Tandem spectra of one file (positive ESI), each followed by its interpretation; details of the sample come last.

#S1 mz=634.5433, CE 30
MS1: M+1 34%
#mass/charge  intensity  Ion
309.280  100  C20H37O2+
Identity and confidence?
C39H72NO5+; most likely C39H68O5 as [M+NH4]+. No structure assigned. Retention 6.3 min.
Structure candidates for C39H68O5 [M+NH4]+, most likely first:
  CCCCCCCCC=CCCCCCCCC(=O)OCCOCCOCCOc1ccc(CCCCCCCCC)cc1 (in silico), p=21%
  not listed, p=79%

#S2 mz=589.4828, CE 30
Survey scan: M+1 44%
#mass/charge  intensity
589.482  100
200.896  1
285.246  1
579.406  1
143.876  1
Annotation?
Ion formula probably C35H66NaO5+. This scan alone may not settle the call. Retention 6.3 min.

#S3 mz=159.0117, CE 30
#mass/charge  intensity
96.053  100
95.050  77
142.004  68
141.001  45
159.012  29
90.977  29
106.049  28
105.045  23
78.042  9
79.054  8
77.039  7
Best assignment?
Composition C6H7O3S+; not identified further. Some main peaks are unassigned, so the spectrum may be mixed. The spectrum may be mixed. Retention 6.3 min.

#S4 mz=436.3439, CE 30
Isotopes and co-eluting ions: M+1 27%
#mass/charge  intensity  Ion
149.024  100  C8H5O3+
167.035  19  C8H7O4+
71.086  16  C5H11+
What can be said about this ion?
C26H46NO4+; most likely C26H42O4 as [M+NH4]+. No structure assigned. Likely class: Benzene and substituted derivatives. Retention 6.3 min.
Structure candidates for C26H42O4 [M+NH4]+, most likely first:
  Dinonyl phthalate, CCCCCCCCCOC(=O)c1ccccc1C(=O)OCCCCCCCCC, p=11%
  Octyl decyl phthalate, CCCCCCCCCCOC(=O)c1ccccc1C(=O)OCCCCCCCC, p=5%
  1-O-heptyl 2-O-undecyl benzene-1,2-dicarboxylate, CCCCCCCCCCCOC(=O)c1ccccc1C(=O)OCCCCCCC, p=4%
  bis(2-ethylheptyl) benzene-1,2-dicarboxylate, CCCCCC(CC)COC(=O)c1ccccc1C(=O)OCC(CC)CCCCC, p=3%
  not listed, p=77%

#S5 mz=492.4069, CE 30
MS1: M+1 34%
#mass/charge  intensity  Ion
102.128  100
85.101  10  C6H13+
Identity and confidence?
Ion formula probably C30H54NO4+. Retention 6.3 min.

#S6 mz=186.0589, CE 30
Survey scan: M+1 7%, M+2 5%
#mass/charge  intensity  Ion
186.059  100  C8H12NO2S+ (precursor)
106.066  6  C7H8N+ (loss of CH4O2S)
168.048  2  C8H10NOS+ (loss of H2O)
93.058  1  C6H7N+•
Annotation?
Ion formula probably C8H12NO2S+. This spectrum alone may not be enough to confirm it. Retention 6.3 min.

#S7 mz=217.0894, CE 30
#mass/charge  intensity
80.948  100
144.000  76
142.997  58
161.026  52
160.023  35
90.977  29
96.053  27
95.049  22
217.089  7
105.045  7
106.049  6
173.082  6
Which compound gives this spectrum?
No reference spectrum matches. No confident formula. Precursor loses C4H8 to 161.026. Fragments with one fitting formula: 95.049 C6H7O+. Retention 6.3 min.

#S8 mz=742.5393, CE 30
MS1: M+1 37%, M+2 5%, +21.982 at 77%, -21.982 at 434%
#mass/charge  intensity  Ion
164.009  100  C2H8NNaO4P+
742.540  70  C39H78NNaO8P+ (precursor)
120.967  70
601.520  40  C37H70NaO4+
699.496  36  C37H73NaO8P+ (loss of C2H5N)
579.536  36  C37H71O4+
71.086  9  C5H11+
95.086  8  C7H11+
429.240  7  C20H39NaO6P+
85.102  7  C6H13+
81.070  5  C6H9+
109.102  5  C8H13+
Best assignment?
A weak lead: PE 34:0, C39H78NO8P, [M+Na]+. Retention 6.3 min.

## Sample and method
MS platform: Thermo Q Exactive Plus Orbitrap
Run type: pooled QC
Method: CSH, positive mode
Sample metadata: material: Jejunum
Dataset: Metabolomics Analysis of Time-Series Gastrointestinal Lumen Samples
